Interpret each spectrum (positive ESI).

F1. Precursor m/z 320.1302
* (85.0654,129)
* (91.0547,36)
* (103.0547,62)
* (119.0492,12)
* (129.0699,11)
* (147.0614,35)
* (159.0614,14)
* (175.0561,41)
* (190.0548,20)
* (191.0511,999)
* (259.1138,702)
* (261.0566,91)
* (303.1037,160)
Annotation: Precursor loses NH3 to 303.1037. Candidate ion formulas, none certain: C17H19FNO4+, score 0.74. If C17H19FNO4+: fragment formulas: 303.1037 C17H16FO4+, 261.0566 C14H10FO4+, 259.1138 C16H16FO2+, 191.0511 C11H8FO2+, 175.0561 C11H8FO+, 85.0654 C5H9O+. RT 7.2 min.

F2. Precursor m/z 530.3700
* (101.8876,40)
* (104.0079,42)
* (133.0643,71) <C9H9O+>
* (135.0804,112) <C9H11O+>
* (151.0760,48) <C9H11O2+>
* (153.0549,122) <C8H9O3+>
* (161.0599,318) <C10H9O2+>
* (163.0754,287) <C10H11O2+>
* (179.0706,295) <C10H11O3+>
* (181.0495,803) <C9H9O4+>
* (181.0859,153) <C10H13O3+>
* (189.0546,73) <C11H9O3+>
* (191.0511,72)
* (191.0705,74) <C11H11O3+>
* (207.0654,455) <C11H11O4+>
* (209.0813,257) <C11H13O4+>
* (211.1441,320)
* (225.0755,219) <C11H13O5+>
* (235.0597,247) <C12H11O5+>
* (235.1327,62) <C14H19O3+>
* (253.0710,999) <C12H13O6+>
* (263.1273,381) <C15H19O4+>
* (281.1382,218) <C15H21O5+>
* (303.1041,114)
* (309.1323,325)
* (337.2012,89)
* (340.2491,39)
* (383.2057,52)
* (439.2718,191)
* (494.1094,45)
Annotation: C28H52NO8+; most likely C28H48O8 as [M+NH4]+. No structure assigned. RT 7.2 min.

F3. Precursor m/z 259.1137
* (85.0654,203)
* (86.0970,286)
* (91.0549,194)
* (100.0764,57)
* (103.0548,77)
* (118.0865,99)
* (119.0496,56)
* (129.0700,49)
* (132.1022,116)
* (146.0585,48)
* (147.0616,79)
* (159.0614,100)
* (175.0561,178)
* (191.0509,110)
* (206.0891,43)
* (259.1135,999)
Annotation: Precursor loses C5H8 to 191.0509. Low-mass fragments fit 129.0700 C10H9+, 103.0548 C8H7+, 100.0764 C5H10NO+, 91.0549 C7H7+, 85.0654 C5H9O+. Candidate ion formulas, none certain: C7H19N2O8+, score 0.13. RT 7.3 min.

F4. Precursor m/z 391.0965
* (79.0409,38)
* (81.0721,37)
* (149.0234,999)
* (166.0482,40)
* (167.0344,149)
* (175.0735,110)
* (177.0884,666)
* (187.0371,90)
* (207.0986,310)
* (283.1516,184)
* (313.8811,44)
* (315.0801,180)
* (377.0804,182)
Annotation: Candidate ion formulas, none certain: C12H20N2NaO11+, score 0.14. RT 7.5 min.

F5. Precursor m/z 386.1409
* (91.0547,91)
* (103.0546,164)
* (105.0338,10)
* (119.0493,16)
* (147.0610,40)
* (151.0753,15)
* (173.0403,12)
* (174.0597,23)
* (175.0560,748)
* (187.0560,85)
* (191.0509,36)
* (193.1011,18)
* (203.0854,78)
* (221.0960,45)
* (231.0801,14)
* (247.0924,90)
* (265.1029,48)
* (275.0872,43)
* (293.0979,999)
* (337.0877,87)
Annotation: Low-mass fragments fit 103.0546 C8H7+, 91.0547 C7H7+. Candidate ion formulas, none certain: C21H21FNO5+, score 0.40. RT 7.5 min.

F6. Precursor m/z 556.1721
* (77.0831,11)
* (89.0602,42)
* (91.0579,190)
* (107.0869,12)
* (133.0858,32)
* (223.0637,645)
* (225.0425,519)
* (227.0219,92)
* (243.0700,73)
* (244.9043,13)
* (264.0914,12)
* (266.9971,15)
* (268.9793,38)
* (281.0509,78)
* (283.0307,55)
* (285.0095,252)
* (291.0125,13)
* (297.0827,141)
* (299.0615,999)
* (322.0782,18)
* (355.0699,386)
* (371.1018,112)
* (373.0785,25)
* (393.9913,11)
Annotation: Likely siloxane background ion. RT 7.5 min.

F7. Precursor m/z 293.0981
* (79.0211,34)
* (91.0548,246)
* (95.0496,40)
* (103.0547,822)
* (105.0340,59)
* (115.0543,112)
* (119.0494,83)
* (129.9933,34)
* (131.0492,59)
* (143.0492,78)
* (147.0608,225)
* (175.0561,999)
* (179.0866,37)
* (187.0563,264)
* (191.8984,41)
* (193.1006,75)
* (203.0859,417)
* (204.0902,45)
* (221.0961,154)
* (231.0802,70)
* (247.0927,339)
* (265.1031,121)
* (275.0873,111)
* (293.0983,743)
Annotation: Precursor loses H2O to 275.0873, CO to 265.1031, CH2O2 to 247.0927. Low-mass fragments fit 115.0543 C9H7+, 103.0547 C8H7+, 91.0548 C7H7+. RT 7.5 min.

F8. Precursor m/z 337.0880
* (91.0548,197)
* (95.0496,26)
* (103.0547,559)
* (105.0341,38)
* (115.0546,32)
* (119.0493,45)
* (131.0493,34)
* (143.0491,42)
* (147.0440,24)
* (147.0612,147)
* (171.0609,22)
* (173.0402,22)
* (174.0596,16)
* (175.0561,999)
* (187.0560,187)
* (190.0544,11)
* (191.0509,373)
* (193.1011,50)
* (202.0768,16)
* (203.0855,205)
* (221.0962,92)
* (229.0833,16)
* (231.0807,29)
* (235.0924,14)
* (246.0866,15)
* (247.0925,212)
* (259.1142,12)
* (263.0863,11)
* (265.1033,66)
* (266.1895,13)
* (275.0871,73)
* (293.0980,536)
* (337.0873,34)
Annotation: Precursor loses CO2 to 293.0980. Low-mass fragments fit 103.0547 C8H7+, 91.0548 C7H7+. Candidate ion formulas, none certain: C20H14FO4+, score 0.44. RT 7.5 min.

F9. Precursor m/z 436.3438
* (85.1014,33)
* (89.0603,181)
* (98.0518,38)
* (133.0860,48)
* (149.0234,999) <C8H5O3+>
* (167.0341,212) <C8H7O4+>
* (177.1126,40)
* (187.0365,31)
* (195.1234,76)
* (419.3726,61)
Annotation: Best ion formula, uncertain: C26H46NO4+. Likely class: Benzene and substituted derivatives. RT 7.6 min.
Ranked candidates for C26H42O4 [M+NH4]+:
10% Octyl decyl phthalate, CCCCCCCCCCOC(=O)c1ccccc1C(=O)OCCCCCCCC
3% Dinonyl phthalate, CCCCCCCCCOC(=O)c1ccccc1C(=O)OCCCCCCCCC
87% none of these

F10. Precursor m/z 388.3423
* (83.0497,44) <C5H7O+>
* (89.0602,108)
* (91.0549,14)
* (101.0602,371) <C5H9O2+>
* (111.0444,583) <C6H7O2+>
* (113.1322,14)
* (129.0548,999) <C6H9O3+>
* (133.0860,78)
* (147.0652,939) <C6H11O4+>
* (175.0562,30)
* (176.0597,24)
* (177.0615,16)
* (177.1127,25)
* (187.1546,16)
* (241.1787,60)
* (259.1900,62) <C14H27O4+ (piece *OC(=O)CCCCC(=O)OCC(CC)CCCC)>
* (293.0983,21)
* (294.0995,17)
* (295.1031,52)
* (371.2270,39)
* (371.3151,32)
Annotation: Likely Di(2-ethylhexyl) adipate, CCCCC(CC)COC(=O)CCCCC(=O)OCC(CC)CCCC (C22H42O4, [M+NH4]+). Likely class: Fatty Acyls. This scan alone may not settle the call. RT 7.7 min.
Ranked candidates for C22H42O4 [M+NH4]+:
87% Di(2-ethylhexyl) adipate, CCCCC(CC)COC(=O)CCCCC(=O)OCC(CC)CCCC
13% none of these

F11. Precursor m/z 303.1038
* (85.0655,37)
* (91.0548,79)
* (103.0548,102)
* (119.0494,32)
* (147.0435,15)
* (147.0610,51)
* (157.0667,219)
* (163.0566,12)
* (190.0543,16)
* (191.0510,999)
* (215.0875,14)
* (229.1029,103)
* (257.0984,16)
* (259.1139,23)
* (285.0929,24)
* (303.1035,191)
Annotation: Precursor loses C2H2O3 to 229.1029. Low-mass fragments fit 103.0548 C8H7+, 91.0548 C7H7+. Candidate ion formulas, none certain: C17H16FO4+, score 0.35. RT 8.0 min.

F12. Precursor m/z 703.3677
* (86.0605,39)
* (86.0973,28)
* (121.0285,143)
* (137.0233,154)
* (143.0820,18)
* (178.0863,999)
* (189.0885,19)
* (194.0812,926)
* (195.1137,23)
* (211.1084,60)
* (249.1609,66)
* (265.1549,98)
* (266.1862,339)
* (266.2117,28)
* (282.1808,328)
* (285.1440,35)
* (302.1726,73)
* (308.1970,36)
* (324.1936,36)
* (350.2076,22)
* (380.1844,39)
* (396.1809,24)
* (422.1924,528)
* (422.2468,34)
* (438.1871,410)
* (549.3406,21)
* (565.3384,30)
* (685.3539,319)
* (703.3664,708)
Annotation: Candidate ion formulas, none certain: C40H49F2N4O5+, score 0.84; C37H52N4NaO8+, score 0.09. If right, neutral C40H48F2N4O5, [M+H]+. If C40H49F2N4O5+: peaks explained: 685.3539 C40H47F2N4O4+, 282.1808 C14H24N3O3+, 194.0812 C10H12NO3+, 178.0863 C10H12NO2+, 137.0233 C7H5O3+, 121.0285 C7H5O2+. RT 8.9 min.

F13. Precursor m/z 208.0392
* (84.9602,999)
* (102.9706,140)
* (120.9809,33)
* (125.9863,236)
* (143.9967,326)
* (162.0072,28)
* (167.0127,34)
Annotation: Probably not a sample metabolite as such: calcium adduct ion, CaC7H10N3O2+. RT 9.0 min.

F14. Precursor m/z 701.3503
* (137.0233,363) <C7H5O3+>
* (146.1645,11)
* (171.1496,16)
* (178.0866,14)
* (188.1760,21)
* (194.0812,999) <C10H12NO3+>
* (242.1498,21)
* (248.1394,11)
* (266.1503,33)
* (282.1816,16)
* (324.1917,49) <C16H26N3O4+>
* (355.2355,13)
* (360.1547,17)
* (372.2611,32)
* (378.1671,35)
* (402.1650,23)
* (411.3088,19)
* (412.2917,20)
* (429.3181,117) <C20H41N6O4+>
* (508.2772,74) <C24H38N5O7+ (C10H11NO3 lost)>
* (547.3235,22)
* (548.3087,15)
* (565.3344,263)
* (683.3411,20)
* (701.3502,949) <C34H49N6O10+ (precursor)>
Annotation: C34H49N6O10+; most likely C34H48N6O10 as [M+H]+. No structure assigned. Likely class: Benzene and substituted derivatives. RT 9.0 min.
Ranked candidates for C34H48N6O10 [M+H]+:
19% O=C(CC1(O)CC(=O)N(CCCCNCCCNC(=O)c2ccc(O)c(O)c2)C1=O)NCCCCNCCCNC(=O)c1ccc(O)c(O)c1
81% none of these

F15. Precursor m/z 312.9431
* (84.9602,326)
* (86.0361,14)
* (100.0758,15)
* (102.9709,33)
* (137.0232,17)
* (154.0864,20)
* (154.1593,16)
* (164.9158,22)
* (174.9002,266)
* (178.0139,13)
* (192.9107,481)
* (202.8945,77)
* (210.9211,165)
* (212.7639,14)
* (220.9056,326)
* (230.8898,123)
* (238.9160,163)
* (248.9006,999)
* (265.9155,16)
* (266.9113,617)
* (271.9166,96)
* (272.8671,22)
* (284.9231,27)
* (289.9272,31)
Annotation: Likely inorganic or metal-containing ion. RT 9.0 min.

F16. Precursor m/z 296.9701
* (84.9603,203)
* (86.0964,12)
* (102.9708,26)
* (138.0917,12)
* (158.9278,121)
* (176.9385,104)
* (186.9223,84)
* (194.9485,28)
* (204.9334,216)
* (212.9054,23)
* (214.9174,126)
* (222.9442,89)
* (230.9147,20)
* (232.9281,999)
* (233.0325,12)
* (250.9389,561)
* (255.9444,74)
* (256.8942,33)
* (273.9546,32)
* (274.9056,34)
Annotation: Likely inorganic or metal-containing ion. RT 9.1 min.

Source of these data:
Species: Alteromonas
Instrument: Q Exactive
Preparation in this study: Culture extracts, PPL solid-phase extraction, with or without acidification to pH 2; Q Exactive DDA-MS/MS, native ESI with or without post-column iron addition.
Sample metadata: method: native ESI with post-column iron addition; genotype: wild type; extract: PPL SPE, acidified to pH 2; medium: iron-free medium
Project: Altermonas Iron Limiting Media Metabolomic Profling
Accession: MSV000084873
